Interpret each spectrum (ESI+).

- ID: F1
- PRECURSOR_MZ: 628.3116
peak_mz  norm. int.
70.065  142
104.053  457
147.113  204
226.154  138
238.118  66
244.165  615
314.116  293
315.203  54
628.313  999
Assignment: Best ion formula, uncertain: C27H46N7O8S+. Estimated probability 0.88. Observed at 75 s.
Annotated peaks: 628.313 precursor | 315.203 C14H27N4O4+ | 244.165 C11H22N3O3+ | 238.118 C11H16N3O3+ | 226.154 C11H20N3O2+ | 147.113 C6H15N2O2+ | 104.053 C4H10NS+ | 70.065 C4H8N+

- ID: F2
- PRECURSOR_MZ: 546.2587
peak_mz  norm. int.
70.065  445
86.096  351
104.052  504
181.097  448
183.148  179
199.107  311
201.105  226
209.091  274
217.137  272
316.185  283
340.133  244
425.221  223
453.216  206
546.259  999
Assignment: C23H40N5O8S+; most likely C23H39N5O8S as [M+H]+. No structure assigned. Estimated probability 0.90. Observed at 212 s.
Annotated peaks: 546.259 precursor | 453.216 C21H33N4O5S+ | 340.133 C15H22N3O4S+ | 217.137 C10H21N2OS+ | 209.091 C10H13N2O3+ | 201.105 C9H17N2OS+ | 199.107 C9H15N2O3+ | 181.097 C9H13N2O2+ | 104.052 C4H10NS+ | 86.096 C5H12N+ | 70.065 C4H8N+

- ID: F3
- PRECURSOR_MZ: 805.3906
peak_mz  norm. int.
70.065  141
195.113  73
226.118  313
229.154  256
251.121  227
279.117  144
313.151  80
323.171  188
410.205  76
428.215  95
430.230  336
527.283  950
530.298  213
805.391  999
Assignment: Best ion formula, uncertain: C37H57N8O10S+. Estimated probability 0.67. Observed at 307 s.
Annotated peaks: 805.391 precursor | 229.154 C11H21N2O3+ | 226.118 C10H16N3O3+ | 70.065 C4H8N+
Structure candidates for C37H56N8O10S [M+H]+, most likely first: CSCCC(N)C(=O)NC(Cc1ccccc1)C(=O)N1CCCC1C(=O)N1CCCC1C(=O)NC(CCC(N)=O)C(=O)NC(CO)C(=O)NC(C(=O)O)C(C)C (in silico) (15%) | none of these (85%)

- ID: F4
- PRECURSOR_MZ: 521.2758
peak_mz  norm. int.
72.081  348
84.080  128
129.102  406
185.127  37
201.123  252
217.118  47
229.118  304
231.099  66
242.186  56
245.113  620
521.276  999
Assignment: Fragments with one fitting formula: 129.102 C6H13N2O+, 84.080 C5H10N+, 72.081 C4H10N+. No confident formula. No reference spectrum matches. Observed at 206 s.

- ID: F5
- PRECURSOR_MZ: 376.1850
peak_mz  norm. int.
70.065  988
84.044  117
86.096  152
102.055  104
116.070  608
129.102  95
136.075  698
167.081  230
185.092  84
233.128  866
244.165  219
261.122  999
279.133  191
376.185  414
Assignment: Tentatively Pro-Tyr-Pro, O=C(NC(Cc1ccc(O)cc1)C(=O)N1CCCC1C(=O)O)C1CCCN1 or a related isomer (C19H25N3O5, [M+H]+). Estimated probability 0.65. Observed at 68 s.
Annotated peaks: 376.185 precursor | 279.133 C14H19N2O4+ | 261.122 C14H17N2O3+ | 244.165 C11H22N3O3+ | 233.128 C13H17N2O2+ | 185.092 C8H13N2O3+ | 167.081 C8H11N2O2+ | 136.075 C8H10NO+ | 129.102 C6H13N2O+ | 116.070 C5H10NO2+ | 102.055 C4H8NO2+ | 86.096 C5H12N+ | 84.044 C4H6NO+ | 70.065 C4H8N+
Structure candidates for C19H25N3O5 [M+H]+, most likely first: Pro-Tyr-Pro, O=C(NC(Cc1ccc(O)cc1)C(=O)N1CCCC1C(=O)O)C1CCCN1 (65%) | none of these (35%)

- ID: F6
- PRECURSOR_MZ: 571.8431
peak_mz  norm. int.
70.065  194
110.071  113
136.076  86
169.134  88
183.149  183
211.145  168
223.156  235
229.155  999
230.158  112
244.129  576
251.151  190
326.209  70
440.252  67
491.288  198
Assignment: Fragments with one fitting formula: 169.134 C9H17N2O+, 136.076 C8H10NO+, 70.065 C4H8N+. No confident formula. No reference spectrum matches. Observed at 258 s.

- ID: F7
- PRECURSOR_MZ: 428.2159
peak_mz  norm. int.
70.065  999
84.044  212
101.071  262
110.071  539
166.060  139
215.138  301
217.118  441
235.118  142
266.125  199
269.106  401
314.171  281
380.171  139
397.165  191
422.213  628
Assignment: Fragments with one fitting formula: 110.071 C5H8N3+, 101.071 C4H9N2O+, 84.044 C4H6NO+, 70.065 C4H8N+. No confident formula. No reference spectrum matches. Observed at 203 s.

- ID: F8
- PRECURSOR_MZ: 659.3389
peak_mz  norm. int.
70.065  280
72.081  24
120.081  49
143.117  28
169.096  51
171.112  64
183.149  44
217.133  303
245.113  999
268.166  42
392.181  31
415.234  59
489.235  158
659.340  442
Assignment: Likely CC(NC(=O)C(N)C(C)C)C(=O)N1CCCC1C(=O)NC(Cc1ccccc1)C(=O)N1CCCC1C(=O)NC(CCC(=O)O)C(=O)O or a close isomer (C32H46N6O9, [M+H]+). Class: Carboxylic acids and derivatives. Estimated probability 0.73. Observed at 247 s.
Annotated peaks: 659.340 precursor | 268.166 C13H22N3O3+ | 217.133 C13H17N2O+ | 171.112 C8H15N2O2+ | 169.096 C8H13N2O2+ | 120.081 C8H10N+ | 70.065 C4H8N+
Structure candidates for C32H46N6O9 [M+H]+, most likely first: CC(NC(=O)C(N)C(C)C)C(=O)N1CCCC1C(=O)NC(Cc1ccccc1)C(=O)N1CCCC1C(=O)NC(CCC(=O)O)C(=O)O (73%) | none of these (27%)

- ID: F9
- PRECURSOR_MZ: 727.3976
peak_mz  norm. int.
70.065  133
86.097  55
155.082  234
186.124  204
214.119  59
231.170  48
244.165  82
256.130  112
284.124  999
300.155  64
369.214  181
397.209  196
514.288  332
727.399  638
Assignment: Best ion formula, uncertain: C32H55N8O11+. Estimated probability 0.64. Observed at 272 s.
Annotated peaks: 727.399 precursor | 244.165 C11H22N3O3+ | 231.170 C11H23N2O3+ | 214.119 C9H16N3O3+ | 186.124 C8H16N3O2+ | 155.082 C7H11N2O2+ | 86.097 C5H12N+ | 70.065 C4H8N+

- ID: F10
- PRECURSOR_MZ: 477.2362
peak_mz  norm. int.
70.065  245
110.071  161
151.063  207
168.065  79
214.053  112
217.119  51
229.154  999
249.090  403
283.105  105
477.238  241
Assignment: C20H37N4O7S+; most likely C20H36N4O7S as [M+H]+. No structure assigned. Estimated probability 0.77. Observed at 89 s.
Annotated peaks: 477.238 precursor | 283.105 C13H17NO6+• | 229.154 C11H21N2O3+ | 214.053 C9H12NO3S+ | 168.065 C8H10NO3+ | 151.063 C8H9NO2+• | 110.071 C5H8N3+ | 70.065 C4H8N+

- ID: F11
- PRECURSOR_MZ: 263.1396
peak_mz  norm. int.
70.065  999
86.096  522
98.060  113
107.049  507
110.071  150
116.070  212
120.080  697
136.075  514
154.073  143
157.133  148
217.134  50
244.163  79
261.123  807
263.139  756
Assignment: C14H19N2O3+; most likely C14H18N2O3 as [M+H]+. No structure assigned. Estimated probability 0.74. Observed at 64 s.
Annotated peaks: 263.139 precursor | 217.134 C13H17N2O+ | 154.073 C7H10N2O2+• | 136.075 C8H10NO+ | 120.080 C8H10N+ | 116.070 C5H10NO2+ | 107.049 C7H7O+ | 98.060 C5H8NO+ | 86.096 C5H12N+ | 70.065 C4H8N+

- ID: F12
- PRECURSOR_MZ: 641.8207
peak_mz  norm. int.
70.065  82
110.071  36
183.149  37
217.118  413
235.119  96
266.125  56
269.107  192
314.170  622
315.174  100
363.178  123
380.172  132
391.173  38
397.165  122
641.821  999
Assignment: Fragments with one fitting formula: 110.071 C5H8N3+, 70.065 C4H8N+. No confident formula. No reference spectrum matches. Observed at 203 s.

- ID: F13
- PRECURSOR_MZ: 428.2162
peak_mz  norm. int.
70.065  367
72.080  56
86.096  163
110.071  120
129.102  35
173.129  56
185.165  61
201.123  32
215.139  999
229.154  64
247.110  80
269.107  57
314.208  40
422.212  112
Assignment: Candidate ion formulas, none certain: C23H30N3O5+ (87% of fragment height). If right, neutral C23H29N3O5, [M+H]+. If C23H30N3O5+: main product ions: 229.154 C11H21N2O3+, 215.139 C10H19N2O3+, 185.165 C10H21N2O+, 173.129 C8H17N2O2+, 110.071 C5H8N3+, 86.096 C5H12N+, 72.080 C4H10N+, 70.065 C4H8N+. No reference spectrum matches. Observed at 232 s.

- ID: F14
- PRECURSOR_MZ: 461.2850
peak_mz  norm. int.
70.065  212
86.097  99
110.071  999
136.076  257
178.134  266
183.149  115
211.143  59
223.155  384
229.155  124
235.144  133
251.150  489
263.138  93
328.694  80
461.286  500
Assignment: Fragments with one fitting formula: 136.076 C8H10NO+, 110.071 C5H8N3+, 86.097 C5H12N+, 70.065 C4H8N+. Candidate ion formulas, none certain: C23H37N6O4+ (88% of fragment height). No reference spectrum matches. Observed at 271 s.

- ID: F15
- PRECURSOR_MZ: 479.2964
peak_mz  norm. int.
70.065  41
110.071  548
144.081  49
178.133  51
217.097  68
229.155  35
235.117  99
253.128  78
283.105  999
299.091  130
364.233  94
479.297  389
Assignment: C23H39N6O5+; most likely C23H38N6O5 as [M+H]+. No structure assigned. Observed at 113 s.

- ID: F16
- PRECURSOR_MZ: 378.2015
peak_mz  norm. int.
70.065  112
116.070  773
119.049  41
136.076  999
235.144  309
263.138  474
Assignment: Tentatively Tyr-Val-Pro, CC(C)C(NC(=O)C(N)Cc1ccc(O)cc1)C(=O)N1CCCC1C(=O)O or a related isomer (C19H27N3O5, [M+H]+). Class: Carboxylic acids and derivatives. Estimated probability 0.52. Observed at 85 s.
Annotated peaks: 263.138 C14H19N2O3+ | 235.144 C13H19N2O2+ | 136.076 C8H10NO+ | 119.049 C8H7O+ | 116.070 C5H10NO2+ | 70.065 C4H8N+
Structure candidates for C19H27N3O5 [M+H]+, most likely first: Val-Tyr-Pro, CC(C)C(N)C(=O)NC(Cc1ccc(O)cc1)C(=O)N1CCCC1C(=O)O (27%) | Tyr-Val-Pro, CC(C)C(NC(=O)C(N)Cc1ccc(O)cc1)C(=O)N1CCCC1C(=O)O (20%) | none of these (53%)

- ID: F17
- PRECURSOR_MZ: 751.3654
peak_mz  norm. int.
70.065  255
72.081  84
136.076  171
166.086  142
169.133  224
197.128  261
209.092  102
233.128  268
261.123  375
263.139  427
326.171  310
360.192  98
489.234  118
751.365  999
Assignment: Likely CC(C)C(NC(=O)C1CCCN1C(=O)C(N)Cc1ccc(O)cc1)C(=O)NC(CCC(=O)O)C(=O)N1CCCC1C(=O)NC(Cc1ccccc1)C(=O)O or a close isomer (C38H50N6O10, [M+H]+). Estimated probability 0.71. Observed at 311 s.
Annotated peaks: 751.365 precursor | 489.234 C24H33N4O7+ | 360.192 C19H26N3O4+ | 326.171 C15H24N3O5+ | 263.139 C14H19N2O3+ | 261.123 C14H17N2O3+ | 233.128 C13H17N2O2+ | 209.092 C10H13N2O3+ | 197.128 C10H17N2O2+ | 169.133 C9H17N2O+ | 166.086 C9H12NO2+ | 136.076 C8H10NO+ | 72.081 C4H10N+ | 70.065 C4H8N+
Structure candidates for C38H50N6O10 [M+H]+, most likely first: CC(C)C(NC(=O)C1CCCN1C(=O)C(N)Cc1ccc(O)cc1)C(=O)NC(CCC(=O)O)C(=O)N1CCCC1C(=O)NC(Cc1ccccc1)C(=O)O (71%) | CC(C)C(NC(=O)C(N)Cc1ccc(O)cc1)C(=O)N1CCCC1C(=O)NC(CCC(=O)O)C(=O)N1CCCC1C(=O)NC(Cc1ccccc1)C(=O)O (4%) | none of these (25%)

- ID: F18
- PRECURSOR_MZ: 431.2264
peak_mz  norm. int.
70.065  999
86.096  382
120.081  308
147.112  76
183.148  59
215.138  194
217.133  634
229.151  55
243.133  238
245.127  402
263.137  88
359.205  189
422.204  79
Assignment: Fragments with one fitting formula: 120.081 C8H10N+, 86.096 C5H12N+, 70.065 C4H8N+. No confident formula. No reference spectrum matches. Observed at 304 s.

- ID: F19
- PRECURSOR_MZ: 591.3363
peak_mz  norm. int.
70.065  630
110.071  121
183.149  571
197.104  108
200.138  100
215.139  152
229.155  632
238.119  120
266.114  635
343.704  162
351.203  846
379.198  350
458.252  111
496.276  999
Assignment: Fragments with one fitting formula: 110.071 C5H8N3+, 70.065 C4H8N+. No confident formula. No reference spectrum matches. Observed at 291 s.

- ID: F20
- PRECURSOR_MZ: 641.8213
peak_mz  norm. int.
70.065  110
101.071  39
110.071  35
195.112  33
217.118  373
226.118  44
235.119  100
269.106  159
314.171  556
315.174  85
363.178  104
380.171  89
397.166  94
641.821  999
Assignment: Fragments with one fitting formula: 110.071 C5H8N3+, 101.071 C4H9N2O+, 70.065 C4H8N+. No confident formula. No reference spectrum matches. Observed at 230 s.

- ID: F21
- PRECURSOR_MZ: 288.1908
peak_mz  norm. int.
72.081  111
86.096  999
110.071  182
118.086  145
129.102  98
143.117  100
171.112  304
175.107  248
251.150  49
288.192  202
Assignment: Tentatively Ile-Gly-Val, CCC(C)C(N)C(=O)NCC(=O)NC(C(=O)O)C(C)C or a related isomer (C13H25N3O4, [M+H]+). Estimated probability 0.56. Observed at 83 s.
Annotated peaks: 288.192 precursor | 175.107 C7H15N2O3+ | 171.112 C8H15N2O2+ | 143.117 C7H15N2O+ | 129.102 C6H13N2O+ | 118.086 C5H12NO2+ | 110.071 C5H8N3+ | 86.096 C5H12N+ | 72.081 C4H10N+
Structure candidates for C13H25N3O4 [M+H]+, most likely first: Ile-Gly-Val, CCC(C)C(N)C(=O)NCC(=O)NC(C(=O)O)C(C)C (56%) | Leu-Gly-Val, CC(C)CC(N)C(=O)NCC(=O)NC(C(=O)O)C(C)C (6%) | none of these (38%)

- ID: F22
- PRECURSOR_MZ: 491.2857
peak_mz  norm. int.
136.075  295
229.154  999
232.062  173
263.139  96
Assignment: Tentatively tyrosyl-l-valyl-l-prolyl-l-leucine, CC(C)CC(NC(=O)C1CCCN1C(=O)C(NC(=O)C(N)Cc1ccc(O)cc1)C(C)C)C(=O)O or a related isomer (C25H38N4O6, [M+H]+). Estimated probability 0.51. Observed at 109 s.
Annotated peaks: 263.139 C14H19N2O3+ | 229.154 C11H21N2O3+ | 136.075 C8H10NO+
Structure candidates for C25H38N4O6 [M+H]+, most likely first: tyrosyl-l-valyl-l-prolyl-l-leucine, CC(C)CC(NC(=O)C1CCCN1C(=O)C(NC(=O)C(N)Cc1ccc(O)cc1)C(C)C)C(=O)O (41%) | CCC(C)C(NC(=O)C1CCCN1C(=O)C(NC(=O)C(N)Cc1ccc(O)cc1)C(C)C)C(=O)O (in silico) (3%) | none of these (56%)

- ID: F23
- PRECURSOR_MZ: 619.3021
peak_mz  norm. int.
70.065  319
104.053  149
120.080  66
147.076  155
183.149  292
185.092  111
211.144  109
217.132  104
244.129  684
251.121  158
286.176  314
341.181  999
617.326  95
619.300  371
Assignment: Fragments with one fitting formula: 147.076 C5H11N2O3+, 120.080 C8H10N+, 70.065 C4H8N+. No confident formula. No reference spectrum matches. Observed at 246 s.

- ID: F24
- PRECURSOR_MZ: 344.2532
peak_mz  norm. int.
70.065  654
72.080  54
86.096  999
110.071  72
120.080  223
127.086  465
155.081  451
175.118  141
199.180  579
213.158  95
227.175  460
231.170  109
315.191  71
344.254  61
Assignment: Tentatively Leu-Ile-Val, CCC(C)C(NC(=O)C(N)CC(C)C)C(=O)NC(C(=O)O)C(C)C or a related isomer (C17H33N3O4, [M+H]+). Estimated probability 0.50. Observed at 248 s.
Annotated peaks: 344.254 precursor | 231.170 C11H23N2O3+ | 227.175 C12H23N2O2+ | 199.180 C11H23N2O+ | 155.081 C7H11N2O2+ | 127.086 C6H11N2O+ | 120.080 C8H10N+ | 110.071 C5H8N3+ | 86.096 C5H12N+ | 72.080 C4H10N+ | 70.065 C4H8N+

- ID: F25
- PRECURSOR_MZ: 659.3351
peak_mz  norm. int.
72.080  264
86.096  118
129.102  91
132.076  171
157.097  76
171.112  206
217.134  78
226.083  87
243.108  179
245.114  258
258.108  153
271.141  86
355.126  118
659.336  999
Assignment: Best ion formula, uncertain: C27H47N8O11+. A better scan would help confirm this. Estimated probability 0.74. Observed at 95 s.
Annotated peaks: 659.336 precursor | 258.108 C10H16N3O5+ | 243.108 C9H15N4O4+ | 217.134 C13H17N2O+ | 171.112 C8H15N2O2+ | 157.097 C7H13N2O2+ | 132.076 C4H10N3O2+ | 129.102 C6H13N2O+ | 86.096 C5H12N+ | 72.080 C4H10N+

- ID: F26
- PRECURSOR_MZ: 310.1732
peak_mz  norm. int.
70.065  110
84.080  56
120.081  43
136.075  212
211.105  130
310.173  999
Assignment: Tentatively Ile-Gly-Val, CCC(C)C(N)C(=O)NCC(=O)NC(C(=O)O)C(C)C or a related isomer (C13H25N3O4, [M+Na]+). Another ion of the same compound would help confirm this. Estimated probability 0.51. Observed at 123 s.
Annotated peaks: 310.173 precursor | 211.105 C8H16N2NaO3+ | 136.075 C8H10NO+ | 120.081 C8H10N+ | 84.080 C5H10N+ | 70.065 C4H8N+

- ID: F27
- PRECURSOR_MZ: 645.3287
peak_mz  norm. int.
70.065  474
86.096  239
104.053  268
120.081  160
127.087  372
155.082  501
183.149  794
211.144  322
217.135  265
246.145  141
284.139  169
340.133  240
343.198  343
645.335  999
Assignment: Fragments with one fitting formula: 155.082 C7H11N2O2+, 127.087 C6H11N2O+, 120.081 C8H10N+, 86.096 C5H12N+, 70.065 C4H8N+. No confident formula. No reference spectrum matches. Observed at 292 s.

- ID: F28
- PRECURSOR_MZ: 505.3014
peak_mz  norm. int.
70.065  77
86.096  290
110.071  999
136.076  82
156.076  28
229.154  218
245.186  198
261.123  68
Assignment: Fragments with one fitting formula: 136.076 C8H10NO+, 110.071 C5H8N3+, 86.096 C5H12N+, 70.065 C4H8N+. Candidate ion formulas, none certain: C26H41N4O6+ (100% of fragment height). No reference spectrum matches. Observed at 119 s.

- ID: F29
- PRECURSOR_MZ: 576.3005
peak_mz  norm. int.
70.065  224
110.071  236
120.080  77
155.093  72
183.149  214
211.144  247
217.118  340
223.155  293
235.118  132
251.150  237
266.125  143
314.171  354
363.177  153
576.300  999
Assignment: Fragments with one fitting formula: 120.080 C8H10N+, 110.071 C5H8N3+, 70.065 C4H8N+. Candidate ion formulas, none certain: C28H42N5O8+ (97% of fragment height). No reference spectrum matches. Observed at 171 s.

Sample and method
Mass spectrometer: impact II
Run type: medium control
Medium: LB
Time: 48 h
Extract: solid-phase extraction
Treatment: untreated control
Study: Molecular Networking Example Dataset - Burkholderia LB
